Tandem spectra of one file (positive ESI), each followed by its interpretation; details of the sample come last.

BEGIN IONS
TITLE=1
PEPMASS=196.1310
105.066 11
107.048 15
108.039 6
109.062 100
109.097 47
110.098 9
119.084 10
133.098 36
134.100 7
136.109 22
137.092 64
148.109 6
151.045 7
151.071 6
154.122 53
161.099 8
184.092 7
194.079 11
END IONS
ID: Neutral losses: C2H4O2 to 136.109. No confident formula. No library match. Observed at 3.0 min.

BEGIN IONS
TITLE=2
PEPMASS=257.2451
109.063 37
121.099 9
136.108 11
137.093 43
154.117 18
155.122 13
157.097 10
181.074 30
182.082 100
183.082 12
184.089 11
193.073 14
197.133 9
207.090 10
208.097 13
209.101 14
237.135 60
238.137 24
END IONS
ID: No confident formula. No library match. Observed at 3.4 min.

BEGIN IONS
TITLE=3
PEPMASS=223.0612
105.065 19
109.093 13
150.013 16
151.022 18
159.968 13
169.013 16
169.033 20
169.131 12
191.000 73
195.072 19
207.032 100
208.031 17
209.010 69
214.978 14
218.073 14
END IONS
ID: Likely metal adduct ion. (p = 0.72). Observed at 4.7 min.

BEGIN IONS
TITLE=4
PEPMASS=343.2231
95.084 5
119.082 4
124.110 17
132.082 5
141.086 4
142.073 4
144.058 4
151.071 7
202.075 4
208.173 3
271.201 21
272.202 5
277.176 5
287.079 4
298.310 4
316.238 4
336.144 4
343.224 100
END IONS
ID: Best ion formula, uncertain: C20H32NaO3+. This scan alone may not settle the call. Observed at 5.9 min.

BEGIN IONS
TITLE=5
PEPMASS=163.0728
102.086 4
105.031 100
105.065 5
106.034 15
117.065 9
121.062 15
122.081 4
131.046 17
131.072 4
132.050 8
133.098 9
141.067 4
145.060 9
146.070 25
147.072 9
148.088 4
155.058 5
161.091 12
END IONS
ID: Neutral losses: CH4O to 131.046, C2H2O to 121.062. Low-mass fragments fit 145.060 C5H9N2O3+. Formula candidates: C8H12NaO2+ (score 0.09, explains 39%). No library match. Observed at 6.2 min.

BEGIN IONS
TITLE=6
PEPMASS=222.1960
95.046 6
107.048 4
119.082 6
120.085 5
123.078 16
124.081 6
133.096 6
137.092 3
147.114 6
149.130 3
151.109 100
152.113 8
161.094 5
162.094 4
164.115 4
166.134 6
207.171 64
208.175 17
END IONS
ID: Low-mass fragments fit 166.134 C9H16N3+. No confident formula. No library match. Observed at 6.3 min.

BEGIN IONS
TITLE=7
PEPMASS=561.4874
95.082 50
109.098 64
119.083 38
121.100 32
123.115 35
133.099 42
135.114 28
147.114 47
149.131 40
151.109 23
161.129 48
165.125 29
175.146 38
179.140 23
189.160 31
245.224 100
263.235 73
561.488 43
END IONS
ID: Ion formula C36H65O4+; adduct and structure open. This scan alone may not settle the call. Some main peaks are unassigned, so the spectrum may be mixed. Observed at 7.4 min.

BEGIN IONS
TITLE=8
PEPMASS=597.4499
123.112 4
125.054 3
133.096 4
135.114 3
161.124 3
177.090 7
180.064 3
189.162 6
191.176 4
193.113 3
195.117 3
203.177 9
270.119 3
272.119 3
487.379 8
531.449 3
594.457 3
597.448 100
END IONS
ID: Low-mass fragments fit 133.096 C5H13N2O2+. No confident formula. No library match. Observed at 8.9 min.

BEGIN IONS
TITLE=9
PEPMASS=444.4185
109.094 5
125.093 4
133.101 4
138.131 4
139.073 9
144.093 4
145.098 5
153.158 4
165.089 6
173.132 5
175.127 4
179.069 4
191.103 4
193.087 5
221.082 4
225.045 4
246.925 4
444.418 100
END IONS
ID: Best ion formula, uncertain: C30H54NO+. This scan alone may not settle the call. Observed at 9.0 min.

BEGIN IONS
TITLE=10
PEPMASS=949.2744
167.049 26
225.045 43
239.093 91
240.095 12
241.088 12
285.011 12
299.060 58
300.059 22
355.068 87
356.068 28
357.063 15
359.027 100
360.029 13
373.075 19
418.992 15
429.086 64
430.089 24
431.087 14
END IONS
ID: Likely siloxane background ion. (p = 0.95). Observed at 10.5 min.

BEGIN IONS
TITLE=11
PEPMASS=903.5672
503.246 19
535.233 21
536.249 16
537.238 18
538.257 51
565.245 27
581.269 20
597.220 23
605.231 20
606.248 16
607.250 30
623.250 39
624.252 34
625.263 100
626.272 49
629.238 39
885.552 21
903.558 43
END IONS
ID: Best ion formula, uncertain: C55H75N4O7+. (p = 0.61). Observed at 12.2 min.
Possible structures for C55H74N4O7 [M+H]+ (probability): 16% C=Cc1c(C)c2cc3nc(c4c5nc(cc6[nH]c(cc1[nH]2)c(C)c6CC)C(C)=C5C(=O)OC4(O)C(=O)OC)C(CCC(=O)OCC=C(C)CCCC(C)CCCC(C)CCCC(C)C)C3C; 8% CCC1=C(C)C2=NC1=CC1=C(C)C3=C(O)C(O)(C(=O)OC)C(=C4NC(=CC5=NC(=C2)C(C(C)=O)=C5C)C(C)C4CCC(=O)OCC=C(C)CCCC(C)CCCC(C)CCCC(C)C)C3=N1; 76% other
Peak assignments: 535.233: C32H31N4O4+; 536.249: C30H36N2O7+•; 537.238: C33H33N2O5+; 565.245: C33H33N4O5+; 605.231: C36H33N2O7+; 606.248: C37H36NO7+; 623.250: C35H35N4O7+; 625.263: C35H37N4O7+; 626.272: C35H38N4O7+•; 885.552: C55H73N4O6+ (loss of H2O); 903.558: C55H75N4O7+ (precursor)

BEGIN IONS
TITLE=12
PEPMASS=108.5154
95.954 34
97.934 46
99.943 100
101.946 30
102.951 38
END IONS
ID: Likely inorganic or metal-containing ion. This scan alone may not settle the call. (p = 0.78). Observed at 12.5 min.

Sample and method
Source: Atta texana
Mass spectrometer: maXis
Study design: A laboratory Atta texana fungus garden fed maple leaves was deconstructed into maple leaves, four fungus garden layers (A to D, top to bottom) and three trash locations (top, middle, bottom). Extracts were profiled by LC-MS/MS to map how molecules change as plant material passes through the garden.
Sample: setting: fungus garden layer B; material: fungus garden; extract: dichloromethane-methanol (2:1); method: C18 reversed phase LC, maXis Q-TOF, ESI positive
Study: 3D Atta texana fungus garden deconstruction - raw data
Tags: Atta texana, Fungus-growing Atta texana
Accession: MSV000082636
